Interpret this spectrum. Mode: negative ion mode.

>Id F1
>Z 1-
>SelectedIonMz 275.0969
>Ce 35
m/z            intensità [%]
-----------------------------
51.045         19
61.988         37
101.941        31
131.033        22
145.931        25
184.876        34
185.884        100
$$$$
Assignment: Best ion formula, uncertain: C11H16NO7-. The selected precursor is its M+1 isotope peak. Retention 4.5 min.

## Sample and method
Organism: Vibrio cholerae
Instrument: Thermo Fusion Orbitrap
This injection: method: rp neg; strain: N16961 background; material: bacterial cells; factor: mutanat; sample source: Bacterial origin
Data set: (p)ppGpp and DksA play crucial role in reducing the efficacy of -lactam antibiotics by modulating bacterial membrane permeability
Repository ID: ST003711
